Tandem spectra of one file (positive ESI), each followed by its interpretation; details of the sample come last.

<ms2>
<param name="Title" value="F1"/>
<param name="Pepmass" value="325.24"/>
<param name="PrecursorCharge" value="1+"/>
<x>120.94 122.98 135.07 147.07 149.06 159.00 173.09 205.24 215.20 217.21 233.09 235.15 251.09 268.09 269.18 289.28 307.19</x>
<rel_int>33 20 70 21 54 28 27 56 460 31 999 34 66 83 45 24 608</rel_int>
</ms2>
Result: Ion formula probably C19H33O4+. This spectrum alone may not be enough to confirm it. Retention 3924 s. Energy setting: 35.

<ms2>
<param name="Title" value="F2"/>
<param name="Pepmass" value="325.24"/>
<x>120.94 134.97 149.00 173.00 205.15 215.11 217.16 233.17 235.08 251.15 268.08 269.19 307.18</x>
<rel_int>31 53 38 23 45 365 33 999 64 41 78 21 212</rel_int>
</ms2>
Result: Ion formula probably C19H33O4+. This spectrum alone may not be enough to confirm it. Retention 3992 s. Energy setting: 35.

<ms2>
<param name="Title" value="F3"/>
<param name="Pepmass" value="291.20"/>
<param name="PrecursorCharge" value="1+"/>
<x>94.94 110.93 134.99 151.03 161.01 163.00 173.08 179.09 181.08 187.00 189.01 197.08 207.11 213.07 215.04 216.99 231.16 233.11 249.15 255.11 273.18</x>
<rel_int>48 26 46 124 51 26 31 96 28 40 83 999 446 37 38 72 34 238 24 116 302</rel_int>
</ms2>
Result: Ion formula probably C18H27O3+. This spectrum alone may not be enough to confirm it. Retention 4229 s. Energy setting: 35.

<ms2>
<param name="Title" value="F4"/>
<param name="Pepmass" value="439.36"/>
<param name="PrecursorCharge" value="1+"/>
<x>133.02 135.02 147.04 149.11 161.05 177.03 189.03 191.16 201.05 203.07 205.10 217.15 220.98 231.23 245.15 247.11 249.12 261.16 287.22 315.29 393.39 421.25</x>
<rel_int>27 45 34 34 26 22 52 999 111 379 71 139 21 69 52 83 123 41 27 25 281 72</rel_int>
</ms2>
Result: Ion formula probably C30H47O2+. This spectrum alone may not be enough to confirm it. Retention 4258 s. Energy setting: 35.

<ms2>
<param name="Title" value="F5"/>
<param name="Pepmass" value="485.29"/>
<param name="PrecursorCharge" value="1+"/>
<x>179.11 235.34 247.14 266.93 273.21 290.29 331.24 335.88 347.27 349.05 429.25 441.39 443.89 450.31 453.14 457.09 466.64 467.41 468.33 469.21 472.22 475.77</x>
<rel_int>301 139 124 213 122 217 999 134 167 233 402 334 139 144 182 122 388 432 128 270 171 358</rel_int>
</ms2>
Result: Ion formula probably C22H46O9P+. This spectrum alone may not be enough to confirm it. Retention 4271 s. Energy setting: 35.

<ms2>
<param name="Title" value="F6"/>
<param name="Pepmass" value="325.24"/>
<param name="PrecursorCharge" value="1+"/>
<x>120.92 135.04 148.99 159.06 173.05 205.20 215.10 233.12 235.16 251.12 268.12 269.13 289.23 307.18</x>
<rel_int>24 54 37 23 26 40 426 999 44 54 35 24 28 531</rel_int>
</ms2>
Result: Ion formula probably C19H33O4+. This spectrum alone may not be enough to confirm it. Retention 4378 s. Energy setting: 35.

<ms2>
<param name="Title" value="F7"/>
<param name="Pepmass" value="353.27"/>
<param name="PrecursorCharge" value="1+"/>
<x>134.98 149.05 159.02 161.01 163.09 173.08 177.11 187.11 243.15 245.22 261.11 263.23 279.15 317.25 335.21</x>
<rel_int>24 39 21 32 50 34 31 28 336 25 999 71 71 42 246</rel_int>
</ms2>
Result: Ion formula probably C21H37O4+. This spectrum alone may not be enough to confirm it. Retention 4388 s. Energy setting: 35.

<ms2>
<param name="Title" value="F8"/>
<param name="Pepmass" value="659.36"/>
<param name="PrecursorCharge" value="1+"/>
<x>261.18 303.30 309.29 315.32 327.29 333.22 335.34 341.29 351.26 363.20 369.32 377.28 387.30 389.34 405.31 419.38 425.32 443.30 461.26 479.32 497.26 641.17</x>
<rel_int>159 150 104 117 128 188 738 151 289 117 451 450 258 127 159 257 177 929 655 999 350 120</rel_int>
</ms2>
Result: Ion formula probably C33H55O13+. This spectrum alone may not be enough to confirm it. Confidence 0.80. Retention 4396 s. Energy setting: 35.

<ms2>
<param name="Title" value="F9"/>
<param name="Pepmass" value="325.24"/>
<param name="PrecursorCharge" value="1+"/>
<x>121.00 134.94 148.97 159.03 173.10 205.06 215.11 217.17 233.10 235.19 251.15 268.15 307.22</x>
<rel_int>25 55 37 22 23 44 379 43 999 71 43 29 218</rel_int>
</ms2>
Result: Ion formula probably C19H33O4+. This spectrum alone may not be enough to confirm it. Retention 4447 s. Energy setting: 35.

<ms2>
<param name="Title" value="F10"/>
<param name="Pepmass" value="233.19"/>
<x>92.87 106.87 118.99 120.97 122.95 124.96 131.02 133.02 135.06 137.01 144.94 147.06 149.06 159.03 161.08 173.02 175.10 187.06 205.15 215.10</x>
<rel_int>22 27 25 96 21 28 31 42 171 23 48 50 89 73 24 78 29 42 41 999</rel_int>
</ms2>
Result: Ion formula probably C16H25O+. This spectrum alone may not be enough to confirm it. Retention 4463 s. Energy setting: 35.

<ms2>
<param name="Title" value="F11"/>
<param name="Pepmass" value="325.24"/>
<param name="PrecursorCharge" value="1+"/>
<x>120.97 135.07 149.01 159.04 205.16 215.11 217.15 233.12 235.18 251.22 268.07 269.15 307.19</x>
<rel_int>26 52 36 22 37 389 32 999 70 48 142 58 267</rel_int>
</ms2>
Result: Ion formula probably C19H33O4+. This spectrum alone may not be enough to confirm it. Retention 4468 s. Energy setting: 35.

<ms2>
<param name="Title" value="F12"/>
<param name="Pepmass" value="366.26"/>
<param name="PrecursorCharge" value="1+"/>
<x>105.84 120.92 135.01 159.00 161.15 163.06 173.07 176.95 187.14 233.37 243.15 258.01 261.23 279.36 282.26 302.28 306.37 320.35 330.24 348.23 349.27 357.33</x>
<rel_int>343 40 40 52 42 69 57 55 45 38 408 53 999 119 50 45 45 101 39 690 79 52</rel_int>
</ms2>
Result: Ion formula probably C21H36NO4+. This spectrum alone may not be enough to confirm it. Retention 4529 s. Energy setting: 35.

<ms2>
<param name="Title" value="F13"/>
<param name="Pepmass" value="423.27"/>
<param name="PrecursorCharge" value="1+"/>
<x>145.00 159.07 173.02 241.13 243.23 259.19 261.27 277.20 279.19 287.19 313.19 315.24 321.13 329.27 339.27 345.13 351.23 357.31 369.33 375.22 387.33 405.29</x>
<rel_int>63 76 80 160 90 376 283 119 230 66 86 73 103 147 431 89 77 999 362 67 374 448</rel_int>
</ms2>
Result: Ion formula probably C24H39O6+. This spectrum alone may not be enough to confirm it. Retention 4690 s. Energy setting: 35.

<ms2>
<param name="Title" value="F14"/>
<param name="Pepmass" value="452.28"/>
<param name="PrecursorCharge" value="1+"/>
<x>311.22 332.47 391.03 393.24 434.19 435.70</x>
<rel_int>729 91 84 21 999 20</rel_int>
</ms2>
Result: Ion formula probably C21H43NO7P+. This spectrum alone may not be enough to confirm it. Retention 4746 s. Energy setting: 35.

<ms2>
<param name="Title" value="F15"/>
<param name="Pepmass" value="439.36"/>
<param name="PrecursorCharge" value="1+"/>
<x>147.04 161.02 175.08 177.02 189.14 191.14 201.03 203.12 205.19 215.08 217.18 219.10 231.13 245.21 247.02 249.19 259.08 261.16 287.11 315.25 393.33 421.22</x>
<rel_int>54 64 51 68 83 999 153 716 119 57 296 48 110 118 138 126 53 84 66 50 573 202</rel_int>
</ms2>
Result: Ion formula probably C30H47O2+. This spectrum alone may not be enough to confirm it. Retention 4774 s. Energy setting: 35.

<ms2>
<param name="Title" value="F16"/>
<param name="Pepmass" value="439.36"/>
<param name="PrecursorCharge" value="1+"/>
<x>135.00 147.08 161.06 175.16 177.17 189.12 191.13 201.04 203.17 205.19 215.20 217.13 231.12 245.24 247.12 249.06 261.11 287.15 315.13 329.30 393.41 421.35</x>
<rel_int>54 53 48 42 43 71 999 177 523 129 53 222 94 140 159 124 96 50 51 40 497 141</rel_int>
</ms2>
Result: Ion formula probably C30H47O2+. This spectrum alone may not be enough to confirm it. Retention 4829 s. Energy setting: 35.

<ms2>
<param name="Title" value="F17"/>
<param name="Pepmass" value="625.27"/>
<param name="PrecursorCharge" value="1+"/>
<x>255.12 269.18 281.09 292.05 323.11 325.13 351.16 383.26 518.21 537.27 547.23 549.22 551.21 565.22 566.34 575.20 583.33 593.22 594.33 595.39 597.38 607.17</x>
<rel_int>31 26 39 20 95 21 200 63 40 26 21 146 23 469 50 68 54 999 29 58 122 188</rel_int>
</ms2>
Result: Ion formula probably C35H37N4O7+. This spectrum alone may not be enough to confirm it. Retention 4830 s. Energy setting: 35.

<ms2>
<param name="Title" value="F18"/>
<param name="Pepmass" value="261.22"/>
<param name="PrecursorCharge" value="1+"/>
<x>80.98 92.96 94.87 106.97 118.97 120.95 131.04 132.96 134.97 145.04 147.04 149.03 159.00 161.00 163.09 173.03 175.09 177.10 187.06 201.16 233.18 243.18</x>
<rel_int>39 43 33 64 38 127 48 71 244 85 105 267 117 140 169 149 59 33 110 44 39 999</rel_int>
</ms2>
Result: Ion formula probably C18H29O+. This spectrum alone may not be enough to confirm it. Retention 4855 s. Energy setting: 35.

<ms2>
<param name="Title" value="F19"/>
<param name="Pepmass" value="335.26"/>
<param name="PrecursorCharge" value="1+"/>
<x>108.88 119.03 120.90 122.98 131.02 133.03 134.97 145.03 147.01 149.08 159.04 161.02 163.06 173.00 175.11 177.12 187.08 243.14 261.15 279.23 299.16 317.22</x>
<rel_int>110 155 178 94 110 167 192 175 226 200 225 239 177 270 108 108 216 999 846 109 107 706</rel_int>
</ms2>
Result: Ion formula probably C21H35O3+. This spectrum alone may not be enough to confirm it. Retention 4856 s. Energy setting: 35.

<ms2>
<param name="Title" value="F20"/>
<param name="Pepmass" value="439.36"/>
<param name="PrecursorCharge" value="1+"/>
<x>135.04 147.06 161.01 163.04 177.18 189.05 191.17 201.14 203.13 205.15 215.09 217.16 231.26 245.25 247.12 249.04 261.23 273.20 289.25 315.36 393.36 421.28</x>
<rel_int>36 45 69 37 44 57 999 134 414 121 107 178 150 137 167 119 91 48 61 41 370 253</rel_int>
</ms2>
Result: Ion formula probably C30H47O2+. This spectrum alone may not be enough to confirm it. Retention 4883 s. Energy setting: 35.

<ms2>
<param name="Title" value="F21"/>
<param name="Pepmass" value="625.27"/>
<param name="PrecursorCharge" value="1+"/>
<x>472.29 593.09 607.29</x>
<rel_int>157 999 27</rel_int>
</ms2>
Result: Ion formula probably C35H37N4O7+. This spectrum alone may not be enough to confirm it. Retention 4901 s. Energy setting: 35.

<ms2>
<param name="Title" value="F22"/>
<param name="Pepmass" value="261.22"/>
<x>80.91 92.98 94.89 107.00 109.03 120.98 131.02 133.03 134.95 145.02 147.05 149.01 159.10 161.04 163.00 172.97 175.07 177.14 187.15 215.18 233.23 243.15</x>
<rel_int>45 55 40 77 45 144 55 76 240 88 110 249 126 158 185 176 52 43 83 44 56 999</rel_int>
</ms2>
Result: Ion formula probably C18H29O+. This spectrum alone may not be enough to confirm it. Retention 4926 s. Energy setting: 35.

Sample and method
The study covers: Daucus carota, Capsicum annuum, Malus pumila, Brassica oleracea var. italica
Acquired on: LTQ-FT (Thermo Fisher Scientific)
This injection: tissue: shoot; isolate: KDRI2022_SE62_KP013; organism: Spinacia oleracea
Title: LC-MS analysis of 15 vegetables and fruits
